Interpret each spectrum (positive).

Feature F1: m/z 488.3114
(461.2300 | 11), (447.2756 | 11), (446.2678 | 37), (445.2665 | 100) = C21H43NaO6P+, (427.2714 | 12), (383.1505 | 10), (294.3128 | 11) = C20H40N+, (290.9362 | 12), (176.9928 | 40), (145.9947 | 11)
Assignment: A weak lead: LPE O-18:1, C23H48NO6P, [M+Na]+. Confidence 0.66. Retention time: 574 s.

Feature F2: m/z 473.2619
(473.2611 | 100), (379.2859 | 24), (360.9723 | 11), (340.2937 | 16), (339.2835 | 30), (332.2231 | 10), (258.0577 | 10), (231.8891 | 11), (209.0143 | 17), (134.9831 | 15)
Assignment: Best ion formula, uncertain: C22H43NaO7P+. This scan alone may not settle the call. Retention time: 585 s.

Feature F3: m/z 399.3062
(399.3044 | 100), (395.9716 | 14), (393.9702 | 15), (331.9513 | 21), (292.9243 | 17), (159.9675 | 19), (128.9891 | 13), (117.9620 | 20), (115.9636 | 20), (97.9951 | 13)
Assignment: Best ion formula, uncertain: C21H44NaO5+. This ion alone may not settle the call. Much of the strong signal is not assigned to this ion. Retention time: 601 s.

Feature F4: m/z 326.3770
(326.3760 | 100) = C22H48N+ precursor, (308.2945 | 1), (246.9863 | 1), (243.8825 | 1), (200.0154 | 1), (187.2251 | 2), (186.2214 | 27) = C12H28N+, (184.9831 | 1), (184.8668 | 1), (184.2070 | 2) = C12H26N+
Assignment: Tentatively Didecyl-dimethylammonium, CCCCCCCCCC[N+](C)(C)CCCCCCCCCC or a related isomer (C22H48N, [M]+). Class: Organonitrogen compounds. Confidence 0.58. Retention time: 607 s.
Chance of each structure for C22H48N [M]+: 58% Didecyl-dimethylammonium, CCCCCCCCCC[N+](C)(C)CCCCCCCCCC | 42% something else

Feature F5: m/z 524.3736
(524.3712 | 11) = C26H55NO7P+ precursor, (341.2995 | 12), (204.9881 | 11), (185.0724 | 14), (184.0730 | 100) = C5H15NO4P+, (172.0071 | 11), (140.0179 | 15), (125.0051 | 17), (104.1071 | 17) = C5H14NO+, (98.9826 | 15) = H4O4P+
Assignment: The ion is C26H55NO7P+. This scan alone may not settle the call. Confidence 0.96. Retention time: 611 s.

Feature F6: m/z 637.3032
(637.3035 | 32) = C33H51O8P2+ precursor, (583.2462 | 11), (582.2465 | 36), (581.2403 | 100) = C29H43O8P2+, (526.1783 | 13), (525.1779 | 45) = C25H35O8P2+, (469.1172 | 17) = C21H27O8P2+, (393.0840 | 62) = C15H23O8P2+, (337.0228 | 53), (147.1163 | 10) = C11H15+
Assignment: Best ion formula, uncertain: C33H51O8P2+. Confidence 0.58. Retention time: 703 s.
Chance of each structure for C33H50O8P2 [M+H]+: 47% CC(C)(C)c1ccc(OP2(=O)OCC3(CO2)COP(=O)(Oc2ccc(C(C)(C)C)cc2C(C)(C)C)OC3)c(C(C)(C)C)c1 | 53% something else

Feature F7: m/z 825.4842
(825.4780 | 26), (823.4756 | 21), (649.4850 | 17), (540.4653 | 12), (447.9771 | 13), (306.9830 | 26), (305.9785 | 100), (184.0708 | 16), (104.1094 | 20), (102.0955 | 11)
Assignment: Best ion formula, uncertain: C46H75KO8P+. This ion alone may not settle the call. Retention time: 754 s.

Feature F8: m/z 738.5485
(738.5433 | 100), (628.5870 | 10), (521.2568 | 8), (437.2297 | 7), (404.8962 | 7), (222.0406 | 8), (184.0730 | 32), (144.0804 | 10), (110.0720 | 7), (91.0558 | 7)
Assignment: Best ion formula, uncertain: C42H77NO7P+. This scan alone may not settle the call. Retention time: 762 s.

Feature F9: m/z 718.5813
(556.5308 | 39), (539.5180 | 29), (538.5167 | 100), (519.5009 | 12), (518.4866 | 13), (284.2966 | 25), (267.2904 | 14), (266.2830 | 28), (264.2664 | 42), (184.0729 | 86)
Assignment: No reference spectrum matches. No formula scored well. Precursor loses C6H10O5 to 556.5308, C6H12O6 to 538.5167. Retention time: 769 s.

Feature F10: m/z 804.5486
(804.5483 | 29) = C46H79NO8P+ precursor, (745.4832 | 27) = C43H70O8P+, (622.4901 | 13), (621.4891 | 37) = C41H65O4+, (600.4929 | 11), (599.5024 | 10) = C39H67O4+, (362.2706 | 12) = C22H36NO3+, (185.0773 | 16), (184.0723 | 100) = C5H15NO4P+, (146.9809 | 27)
Assignment: A weak lead: PC 38:7, C46H78NO8P, [M+H]+. Confidence 0.59. Retention time: 782 s.

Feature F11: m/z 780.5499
(780.5510 | 25) = C42H80NNaO8P+ precursor, (722.4781 | 5), (721.4728 | 17) = C39H71NaO8P+, (598.4843 | 8), (597.4832 | 21), (575.5016 | 14), (465.2418 | 4), (185.0742 | 5), (184.0733 | 100), (146.9816 | 32) = C2H5NaO4P+
Assignment: Best ion formula, uncertain: C42H80NNaO8P+. Class: Glycerophospholipids. Confidence 0.62. Retention time: 801 s.

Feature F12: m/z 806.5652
(806.5638 | 30) = C46H81NO8P+ precursor, (804.5551 | 7), (748.4996 | 10), (747.4931 | 25) = C43H72O8P+, (624.4965 | 16), (623.4954 | 43), (601.5226 | 14), (185.0754 | 6), (184.0725 | 100) = C5H15NO4P+, (146.9824 | 38) = C4H4O4P+
Assignment: C46H81NO8P+; most likely C46H80NO8P as [M+H]+. No structure assigned. Class: Glycerophospholipids. Confidence 0.90. Retention time: 808 s.

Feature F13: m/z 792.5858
(780.5436 | 10), (732.4838 | 9), (654.5613 | 12), (653.5411 | 17), (651.5398 | 12), (605.5361 | 14), (585.5068 | 11), (185.0771 | 13), (184.0731 | 100) = C5H15NO4P+, (146.9822 | 9)
Assignment: Probably PC O-38:6, C46H82NO7P, as [M+H]+. Confidence 0.76. Retention time: 813 s.

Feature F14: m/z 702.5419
(563.5449 | 18), (562.5484 | 16), (364.2593 | 27), (340.2907 | 36), (339.2896 | 100) = C21H39O3+, (337.2622 | 31), (312.2557 | 18), (311.2614 | 19), (308.2976 | 18), (184.0718 | 33) = C5H15NO4P+
Assignment: Best ion formula, uncertain: C39H77NO7P+. Class: Glycerophospholipids. Confidence 0.80. Retention time: 835 s.

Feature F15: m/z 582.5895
(538.5330 | 14) = C33H68N3O2+, (537.5326 | 21) = C34H69N2O2+, (300.3084 | 10), (299.3037 | 40) = C18H39N2O+, (284.2875 | 4), (283.2816 | 26), (282.2786 | 100) = C18H36NO+, (281.2909 | 36), (254.2491 | 3), (97.0518 | 4)
Assignment: C36H76N3O2+; most likely C36H72N2O2 as [M+NH4]+. No structure assigned. Confidence 0.81. Retention time: 837 s.
Chance of each structure for C36H72N2O2 [M+NH4]+: 60% N-[2-(hexadecanoylamino)ethyl]octadecanamide, CCCCCCCCCCCCCCCCCC(=O)NCCNC(=O)CCCCCCCCCCCCCCC | 40% something else

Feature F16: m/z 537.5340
(299.3036 | 14) = C18H39N2O+, (284.2886 | 7), (283.2836 | 19), (282.2783 | 100) = C18H36NO+, (281.2931 | 10) = C18H37N2+, (266.2828 | 7) = C18H36N+, (265.2697 | 15), (264.2676 | 84) = C18H34N+, (253.2736 | 7), (252.2635 | 12)
Assignment: Best ion formula, uncertain: C34H69N2O2+. Confidence 0.63. Retention time: 838 s.
Chance of each structure for C34H68N2O2 [M+H]+: 33% N-[2-(hexadecanoylamino)ethyl]hexadecanamide, CCCCCCCCCCCCCCCC(=O)NCCNC(=O)CCCCCCCCCCCCCCC | 4% N-(2-aminoethyl)-N-hexadecanoylhexadecanamide, CCCCCCCCCCCCCCCC(=O)N(CCN)C(=O)CCCCCCCCCCCCCCC | 63% something else

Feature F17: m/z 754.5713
(613.5501 | 26) = C41H73O3+, (392.2910 | 14), (364.2842 | 18) = C22H38NO3+, (363.2881 | 49) = C23H39O3+, (362.2761 | 21), (361.2730 | 34) = C23H37O3+, (307.2980 | 18) = C21H39O+, (203.1790 | 17) = C15H23+, (184.0720 | 100) = C5H15NO4P+, (121.1011 | 17) = C9H13+
Assignment: Best ion formula, uncertain: C43H81NO7P+. Confidence 0.59. Retention time: 840 s.

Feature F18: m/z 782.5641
(782.5674 | 13) = C44H81NO8P+ precursor, (780.5430 | 9), (639.5607 | 12), (599.5002 | 17) = C39H67O4+, (597.4859 | 12), (389.2986 | 15), (294.3187 | 13), (184.0729 | 100) = C5H15NO4P+, (146.9808 | 25), (125.0007 | 7) = C2H6O4P+
Assignment: C44H81NO8P+; most likely C44H80NO8P as [M+H]+. No structure assigned. Class: Glycerophospholipids. Confidence 0.89. Retention time: 852 s.

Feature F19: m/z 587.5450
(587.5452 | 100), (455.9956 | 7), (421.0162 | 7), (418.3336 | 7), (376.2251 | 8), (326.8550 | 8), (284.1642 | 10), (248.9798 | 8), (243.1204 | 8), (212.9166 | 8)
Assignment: The ion is C36H72N2NaO2+. This ion alone may not settle the call. Retention time: 861 s.

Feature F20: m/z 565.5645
(565.5601 | 16) = C36H73N2O2+ precursor, (327.3351 | 36) = C20H43N2O+, (311.3094 | 22), (310.3062 | 100), (309.3220 | 14), (299.3045 | 15) = C18H39N2O+, (283.2804 | 22), (282.2781 | 73) = C18H36NO+, (281.2968 | 30) = C18H37N2+, (264.2672 | 27) = C18H34N+
Assignment: The ion is C36H73N2O2+. Confidence 1.00. Retention time: 863 s.

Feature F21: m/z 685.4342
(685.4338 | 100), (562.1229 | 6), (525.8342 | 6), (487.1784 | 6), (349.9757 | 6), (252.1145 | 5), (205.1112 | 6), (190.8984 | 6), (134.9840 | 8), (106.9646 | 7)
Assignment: The ion is C42H63NaO4P+. This ion alone may not settle the call. Retention time: 887 s.

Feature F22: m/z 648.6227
(633.4354 | 12), (630.6185 | 15) = C42H80NO2+, (612.6247 | 12), (435.2898 | 14), (282.2740 | 23), (265.2724 | 14), (264.2662 | 100) = C18H34N+, (253.2664 | 16), (252.2664 | 22) = C17H34N+, (135.9642 | 11)
Assignment: Probably Cer 42:2;O2, C42H81NO3, as [M+H]+. Confidence 0.76. Retention time: 895 s.

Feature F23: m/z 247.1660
(206.1477 | 4), (189.1149 | 5), (165.1126 | 17) = C8H13N4+, (149.0862 | 4), (148.0865 | 53) = C8H10N3+, (125.0910 | 10), (124.0873 | 100) = C6H10N3+, (107.0610 | 15) = C6H7N2+
Assignment: Best ion formula, uncertain: C12H19N6+. Confidence 0.74. Retention time: 978 s.

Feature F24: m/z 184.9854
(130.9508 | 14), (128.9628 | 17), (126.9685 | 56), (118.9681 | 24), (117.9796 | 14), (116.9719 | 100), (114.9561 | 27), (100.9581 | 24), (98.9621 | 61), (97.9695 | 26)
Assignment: Likely inorganic or metal-containing ion. Confidence 0.80. Retention time: 982 s.

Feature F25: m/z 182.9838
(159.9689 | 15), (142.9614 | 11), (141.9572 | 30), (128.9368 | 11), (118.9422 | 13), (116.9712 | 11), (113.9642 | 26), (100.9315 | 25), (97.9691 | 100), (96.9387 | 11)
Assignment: Likely inorganic or metal-containing ion. Confidence 0.80. Retention time: 1020 s.

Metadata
Sample origin: Homo sapiens
Mass spectrometer: maXis
Study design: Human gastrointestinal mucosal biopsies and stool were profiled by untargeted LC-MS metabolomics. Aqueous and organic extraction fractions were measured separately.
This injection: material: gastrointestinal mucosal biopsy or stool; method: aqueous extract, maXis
Data set: Human dataset
